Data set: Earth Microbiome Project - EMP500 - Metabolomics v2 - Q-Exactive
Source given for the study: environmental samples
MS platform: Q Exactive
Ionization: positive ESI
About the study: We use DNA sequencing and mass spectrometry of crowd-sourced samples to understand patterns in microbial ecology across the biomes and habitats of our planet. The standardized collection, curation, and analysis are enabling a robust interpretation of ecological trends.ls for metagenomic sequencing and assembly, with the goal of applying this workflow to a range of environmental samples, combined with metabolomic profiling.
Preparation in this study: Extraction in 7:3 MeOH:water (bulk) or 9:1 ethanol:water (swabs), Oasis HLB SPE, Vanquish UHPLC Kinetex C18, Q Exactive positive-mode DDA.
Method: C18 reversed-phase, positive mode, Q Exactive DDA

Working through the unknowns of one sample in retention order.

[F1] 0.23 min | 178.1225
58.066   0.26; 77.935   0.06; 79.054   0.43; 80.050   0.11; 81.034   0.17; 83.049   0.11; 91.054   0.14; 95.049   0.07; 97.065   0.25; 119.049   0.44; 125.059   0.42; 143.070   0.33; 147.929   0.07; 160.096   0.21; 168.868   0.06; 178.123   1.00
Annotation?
Tentative composition C11H16NO+. Estimated probability 0.67.
Structure candidates for C11H16NO [M]+, most likely first: 0.11 (2-formylphenyl)methyl-trimethylazanium, C[N+](C)(C)Cc1ccccc1C=O | 0.89 not listed
Peak assignments: 178.123 C11H16NO+ (precursor) | 119.049 C8H7O+ (C3H9N lost) | 97.065 C6H9O+ (C5H7N lost) | 95.049 C6H7O+ (C5H9N lost) | 91.054 C7H7+ (C4H9NO lost) | 83.049 C5H7O+ (C6H9N lost) | 81.034 C5H5O+ (C6H11N lost) | 80.050 C5H6N+ (C6H10O lost) | 79.054 C6H7+ (C5H9NO lost) | 58.066 C3H8N+

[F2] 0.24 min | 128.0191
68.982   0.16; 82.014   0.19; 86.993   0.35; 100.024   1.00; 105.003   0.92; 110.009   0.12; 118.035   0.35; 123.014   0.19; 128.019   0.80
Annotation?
Probably not a sample metabolite as such: magnesium adduct ion, MgC3H6NO3+. Estimated probability 0.73.

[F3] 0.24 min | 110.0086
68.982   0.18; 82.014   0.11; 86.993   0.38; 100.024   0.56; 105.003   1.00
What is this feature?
Probably not a sample metabolite as such: magnesium adduct ion, MgC3H4NO2+. Estimated probability 0.96.

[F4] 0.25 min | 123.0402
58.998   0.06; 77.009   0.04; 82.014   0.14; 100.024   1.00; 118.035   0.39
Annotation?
Probably not a sample metabolite as such: magnesium adduct ion, MgC4H7N2O+. Estimated probability 0.89.

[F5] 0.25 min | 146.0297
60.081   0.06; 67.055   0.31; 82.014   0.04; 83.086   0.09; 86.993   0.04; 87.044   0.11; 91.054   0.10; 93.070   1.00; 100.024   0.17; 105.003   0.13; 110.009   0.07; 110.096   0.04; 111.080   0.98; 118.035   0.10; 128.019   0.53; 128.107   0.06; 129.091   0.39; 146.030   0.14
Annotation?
Probably not a sample metabolite as such: magnesium adduct ion, MgC3H8NO4+. A better scan would help confirm this. Estimated probability 0.94.

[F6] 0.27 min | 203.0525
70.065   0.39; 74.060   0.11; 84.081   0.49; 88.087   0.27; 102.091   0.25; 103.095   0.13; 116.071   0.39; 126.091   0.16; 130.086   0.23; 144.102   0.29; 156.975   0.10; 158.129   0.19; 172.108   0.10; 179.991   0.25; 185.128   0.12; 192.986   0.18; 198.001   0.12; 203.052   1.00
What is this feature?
No formula scored well. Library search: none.

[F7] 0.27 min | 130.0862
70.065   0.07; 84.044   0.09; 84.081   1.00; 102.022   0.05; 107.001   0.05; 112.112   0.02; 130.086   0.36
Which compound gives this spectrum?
[M+H]+ of C6H11NO2; best candidate, uncertain: Pipecolic acid, O=C(O)C1CCCCN1. Estimated probability 0.61.
Structure candidates for C6H11NO2 [M+H]+, most likely first: 0.61 Pipecolic acid, O=C(O)C1CCCCN1 | 0.39 not listed
Peak assignments: 130.086 C6H12NO2+ (precursor) | 84.081 C5H10N+ (CH2O2 lost) | 84.044 C4H6NO+ (C2H6O lost) | 70.065 C4H8N+ (C2H4O2 lost)

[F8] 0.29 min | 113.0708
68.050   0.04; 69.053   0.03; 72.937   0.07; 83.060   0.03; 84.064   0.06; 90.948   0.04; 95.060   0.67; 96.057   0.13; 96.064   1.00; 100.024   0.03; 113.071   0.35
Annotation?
The ion is C5H9N2O+. A better scan would help confirm this.
